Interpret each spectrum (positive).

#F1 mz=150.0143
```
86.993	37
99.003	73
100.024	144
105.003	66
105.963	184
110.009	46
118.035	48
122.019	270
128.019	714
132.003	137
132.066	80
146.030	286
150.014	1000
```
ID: Neutral losses: H2O to 132.003, CO to 122.019. RT = 30 s

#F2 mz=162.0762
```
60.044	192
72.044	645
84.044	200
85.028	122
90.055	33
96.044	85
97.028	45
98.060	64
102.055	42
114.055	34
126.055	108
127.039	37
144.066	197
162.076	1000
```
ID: Tentatively 2-amino-3,4,5,6-tetrahydroxyhexanal, NC(C=O)C(O)C(O)C(O)CO or a related isomer (C6H13NO5, [M+H-H2O]+). Class: Organooxygen compounds. (p = 0.59). RT = 31 s.
Annotated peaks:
162.076 precursor
144.066 C6H10NO3+
127.039 C6H7O3+
126.055 C6H8NO2+
114.055 C5H8NO2+
102.055 C4H8NO2+
98.060 C5H8NO+
97.028 C5H5O2+
96.044 C5H6NO+
90.055 C3H8NO2+
85.028 C4H5O2+
84.044 C4H6NO+
72.044 C3H6NO+
60.044 C2H6NO+
Chance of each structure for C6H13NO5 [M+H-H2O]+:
Glucosamine, NC1C(O)OC(CO)C(O)C1O (0.30)
2-amino-3,4,5,6-tetrahydroxyhexanal, NC(C=O)C(O)C(O)C(O)CO (0.16)
3-amino-3-deoxy-glucopyranose, NC1C(O)C(O)OC(CO)C1O (0.06)
4-amino-2,3,5,6-tetrahydroxyhexanal, NC(C(O)CO)C(O)C(O)C=O (0.06)
4-deoxy-4-amino-beta-glucose, NC1C(CO)OC(O)C(O)C1O (0.04)
none of these (0.38)

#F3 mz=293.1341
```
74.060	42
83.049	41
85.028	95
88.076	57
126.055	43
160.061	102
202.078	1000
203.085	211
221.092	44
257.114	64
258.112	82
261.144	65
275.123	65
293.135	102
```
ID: Fragments with one fitting formula: 160.061 C6H10NO4+, 88.076 C4H10NO+, 85.028 C4H5O2+. RT = 37 s

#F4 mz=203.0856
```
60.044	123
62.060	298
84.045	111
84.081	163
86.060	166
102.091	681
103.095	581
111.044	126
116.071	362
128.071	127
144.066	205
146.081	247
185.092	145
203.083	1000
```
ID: Fragments with one fitting formula: 128.071 C6H10NO2+, 116.071 C5H10NO2+, 111.044 C6H7O2+, 102.091 C5H12NO+, 86.060 C4H8NO+, 84.081 C5H10N+, 84.045 C4H6NO+, 62.060 C2H8NO+, 60.044 C2H6NO+. Possible markers: 84.081 (lysine or pipecolate immonium), 84.045 (glutamate or glutamine fragment). RT = 37 s

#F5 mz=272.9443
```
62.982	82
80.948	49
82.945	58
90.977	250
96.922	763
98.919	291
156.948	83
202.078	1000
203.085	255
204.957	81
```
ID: Likely inorganic or metal-containing ion. (p = 0.80). RT = 32 s

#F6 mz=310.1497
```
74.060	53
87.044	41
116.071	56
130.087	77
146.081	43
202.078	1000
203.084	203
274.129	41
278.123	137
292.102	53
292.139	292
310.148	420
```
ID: Best ion formula, uncertain: C12H24NO8+. The call may need more than this one scan. RT = 38 s

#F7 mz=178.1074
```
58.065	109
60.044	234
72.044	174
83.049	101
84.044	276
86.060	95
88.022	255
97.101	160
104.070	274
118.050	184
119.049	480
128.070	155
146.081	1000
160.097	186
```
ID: Ion C7H16NO4+, likely [M+H]+ of C7H15NO4; structure open. (p = 0.85). RT = 38 s.
Annotated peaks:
160.097 C7H14NO3+
146.081 C6H12NO3+
128.070 C6H10NO2+
118.050 C4H8NO3+
104.070 C4H10NO2+
86.060 C4H8NO+
84.044 C4H6NO+
83.049 C5H7O+
72.044 C3H6NO+
60.044 C2H6NO+
58.065 C3H8N+

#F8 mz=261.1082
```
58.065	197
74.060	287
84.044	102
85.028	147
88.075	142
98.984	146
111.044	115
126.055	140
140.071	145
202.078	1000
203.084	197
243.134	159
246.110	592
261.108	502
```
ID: Fragments with one fitting formula: 140.071 C7H10NO2+, 126.055 C6H8NO2+, 111.044 C6H7O2+, 88.075 C4H10NO+, 85.028 C4H5O2+, 84.044 C4H6NO+, 74.060 C3H8NO+, 58.065 C3H8N+. RT = 36 s

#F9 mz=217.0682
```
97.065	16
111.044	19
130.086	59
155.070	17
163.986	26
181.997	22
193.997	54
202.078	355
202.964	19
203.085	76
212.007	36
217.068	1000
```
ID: Best ion formula, uncertain: C7H14NaO6+. The call may need more than this one scan. RT = 40 s

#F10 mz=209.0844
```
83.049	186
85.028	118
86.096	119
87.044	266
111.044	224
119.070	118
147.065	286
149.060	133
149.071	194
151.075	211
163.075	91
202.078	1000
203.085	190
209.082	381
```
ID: Fragments with one fitting formula: 147.065 C6H11O4+, 119.070 C5H11O3+, 87.044 C4H7O2+. RT = 37 s

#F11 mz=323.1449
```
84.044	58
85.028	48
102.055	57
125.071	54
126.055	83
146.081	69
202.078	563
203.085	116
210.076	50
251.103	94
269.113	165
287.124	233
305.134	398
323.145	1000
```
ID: Best ion formula, uncertain: C12H23N2O8+. (p = 0.80). RT = 35 s.
Annotated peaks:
323.145 precursor
305.134 C12H21N2O7+
287.124 C12H19N2O6+
269.113 C12H17N2O5+
251.103 C12H15N2O4+
210.076 C10H12NO4+
146.081 C6H12NO3+
126.055 C6H8NO2+
125.071 C6H9N2O+
102.055 C4H8NO2+
85.028 C4H5O2+
84.044 C4H6NO+

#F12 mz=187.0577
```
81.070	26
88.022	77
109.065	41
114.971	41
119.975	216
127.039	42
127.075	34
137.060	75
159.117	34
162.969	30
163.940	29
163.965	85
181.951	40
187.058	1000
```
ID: Best ion formula, uncertain: C6H12NaO5+. This scan alone may not settle the call. RT = 41 s

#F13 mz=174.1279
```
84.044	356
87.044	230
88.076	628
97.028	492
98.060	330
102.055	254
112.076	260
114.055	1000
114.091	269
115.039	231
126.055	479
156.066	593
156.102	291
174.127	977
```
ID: Best ion formula, uncertain: C12H16N+. RT = 35 s

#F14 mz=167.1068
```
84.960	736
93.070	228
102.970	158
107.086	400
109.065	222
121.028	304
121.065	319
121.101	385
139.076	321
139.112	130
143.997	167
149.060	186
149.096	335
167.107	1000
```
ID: The ion is C10H15O2+. (p = 1.00). RT = 35 s.
Annotated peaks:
167.107 precursor
149.096 C10H13O+
139.112 C9H15O+
139.076 C8H11O2+
121.101 C9H13+
121.065 C8H9O+
109.065 C7H9O+
107.086 C8H11+
93.070 C7H9+

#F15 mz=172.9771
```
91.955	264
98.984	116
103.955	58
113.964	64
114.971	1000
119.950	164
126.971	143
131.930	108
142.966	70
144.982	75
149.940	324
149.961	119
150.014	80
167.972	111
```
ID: Likely inorganic or metal-containing ion. (p = 0.80). RT = 40 s

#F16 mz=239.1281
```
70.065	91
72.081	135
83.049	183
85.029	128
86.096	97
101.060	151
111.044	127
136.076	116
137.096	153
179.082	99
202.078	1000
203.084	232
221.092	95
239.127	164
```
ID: Fragments with one fitting formula: 137.096 C9H13O+, 111.044 C6H7O2+, 101.060 C5H9O2+, 86.096 C5H12N+, 85.029 C4H5O2+, 83.049 C5H7O+, 72.081 C4H10N+, 70.065 C4H8N+. RT = 36 s

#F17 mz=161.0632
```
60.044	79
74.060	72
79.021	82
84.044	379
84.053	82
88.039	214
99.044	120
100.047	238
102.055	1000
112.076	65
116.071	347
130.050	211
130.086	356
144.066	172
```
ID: Best ion formula, uncertain: C7H13O2S+. The call may need more than this one scan. Much of the strong signal is not assigned to this ion. RT = 37 s

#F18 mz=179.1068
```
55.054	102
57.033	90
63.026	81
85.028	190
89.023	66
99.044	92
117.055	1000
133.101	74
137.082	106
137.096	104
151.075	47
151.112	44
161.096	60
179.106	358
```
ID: The ion is C11H15O2+. Much of the strong signal is not assigned to this ion. RT = 35 s

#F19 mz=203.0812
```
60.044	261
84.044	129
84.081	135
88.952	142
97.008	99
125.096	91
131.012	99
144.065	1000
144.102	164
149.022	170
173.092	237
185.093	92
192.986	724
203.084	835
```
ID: Fragments with one fitting formula: 125.096 C8H13O+, 84.044 C4H6NO+. RT = 30 s

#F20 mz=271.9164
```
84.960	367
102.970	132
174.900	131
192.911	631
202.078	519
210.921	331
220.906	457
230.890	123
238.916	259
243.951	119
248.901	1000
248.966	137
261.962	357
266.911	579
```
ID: Likely inorganic or metal-containing ion. (p = 0.80). RT = 29 s

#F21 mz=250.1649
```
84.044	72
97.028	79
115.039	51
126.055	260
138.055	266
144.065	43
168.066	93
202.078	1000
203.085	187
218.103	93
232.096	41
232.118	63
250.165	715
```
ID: No annotation. RT = 39 s

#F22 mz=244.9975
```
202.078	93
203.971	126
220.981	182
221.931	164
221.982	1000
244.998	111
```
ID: Likely inorganic or metal-containing ion. (p = 0.80). RT = 28 s

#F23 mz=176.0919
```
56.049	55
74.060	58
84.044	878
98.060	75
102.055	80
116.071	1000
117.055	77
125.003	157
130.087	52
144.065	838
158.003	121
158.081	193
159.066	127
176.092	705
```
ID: Tentatively dimethyl 2-aminopentanedioate, COC(=O)CCC(N)C(=O)OC (C7H13NO4, [M+H]+). Class: Carboxylic acids and derivatives. (p = 0.68). RT = 41 s.
Annotated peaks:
176.092 precursor
159.066 C7H11O4+
158.081 C7H12NO3+
144.065 C6H10NO3+
130.087 C6H12NO2+
117.055 C5H9O3+
116.071 C5H10NO2+
102.055 C4H8NO2+
98.060 C5H8NO+
84.044 C4H6NO+
74.060 C3H8NO+
56.049 C3H6N+
Chance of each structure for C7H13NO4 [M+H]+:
dimethyl 2-aminopentanedioate, COC(=O)CCC(N)C(=O)OC (0.68)
none of these (0.32)

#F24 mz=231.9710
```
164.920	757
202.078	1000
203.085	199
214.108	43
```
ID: Likely inorganic or metal-containing ion. This scan alone may not settle the call. (p = 0.78). RT = 31 s

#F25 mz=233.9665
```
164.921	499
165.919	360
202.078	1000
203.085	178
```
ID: Likely inorganic or metal-containing ion. This scan alone may not settle the call. (p = 0.78). RT = 31 s

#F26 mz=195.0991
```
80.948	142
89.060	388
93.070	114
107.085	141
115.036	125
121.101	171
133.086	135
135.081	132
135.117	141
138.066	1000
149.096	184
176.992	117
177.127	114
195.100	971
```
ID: Best ion formula, uncertain: C9H16NaO3+. The call may need more than this one scan. RT = 32 s

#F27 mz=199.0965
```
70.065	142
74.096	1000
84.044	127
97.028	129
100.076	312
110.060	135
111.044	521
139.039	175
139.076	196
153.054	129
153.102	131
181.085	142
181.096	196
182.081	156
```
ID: Neutral losses: H2O to 181.085, C2H6O to 153.054, C2H4O2 to 139.076. Fragments with one fitting formula: 153.054 C8H9O3+, 139.076 C8H11O2+, 139.039 C7H7O3+, 111.044 C6H7O2+, 97.028 C5H5O2+, 70.065 C4H8N+. RT = 36 s

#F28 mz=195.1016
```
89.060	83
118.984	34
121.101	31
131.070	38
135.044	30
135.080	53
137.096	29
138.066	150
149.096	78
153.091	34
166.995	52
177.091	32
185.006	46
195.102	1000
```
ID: Ion C11H15O3+, likely [M+H]+ of C11H14O3; structure open. (p = 0.96). RT = 38 s.
Annotated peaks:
195.102 precursor
177.091 C11H13O2+
153.091 C9H13O2+
149.096 C10H13O+
137.096 C9H13O+
135.080 C9H11O+
135.044 C8H7O2+
131.070 C6H11O3+
121.101 C9H13+

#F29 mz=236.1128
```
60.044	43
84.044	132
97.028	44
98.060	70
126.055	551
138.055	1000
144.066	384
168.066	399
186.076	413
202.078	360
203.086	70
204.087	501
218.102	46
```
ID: [M+H]+ of C9H17NO6; probably Methyl 2-acetamido-2-deoxy-glucopyranoside, COC1OC(CO)C(O)C(O)C1NC(C)=O or a near isomer. Class: Organooxygen compounds. (p = 0.76). RT = 39 s.
Annotated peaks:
218.102 C9H16NO5+
204.087 C8H14NO5+
186.076 C8H12NO4+
168.066 C8H10NO3+
144.066 C6H10NO3+
138.055 C7H8NO2+
126.055 C6H8NO2+
98.060 C5H8NO+
97.028 C5H5O2+
84.044 C4H6NO+
60.044 C2H6NO+

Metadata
Listed for the study as a whole: Synechococcus, environmental samples
MS platform: Orbitrap Exploris 480
Study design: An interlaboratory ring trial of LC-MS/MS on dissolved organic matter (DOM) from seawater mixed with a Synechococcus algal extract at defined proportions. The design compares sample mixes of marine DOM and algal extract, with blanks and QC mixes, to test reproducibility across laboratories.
Material: marine DOM extract only
Method: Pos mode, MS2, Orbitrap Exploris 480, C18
Study: DOM Interlab Ring Trial LCMS - Lab 26
Tags: LCMS, DOM, Algal, Interlab
MassIVE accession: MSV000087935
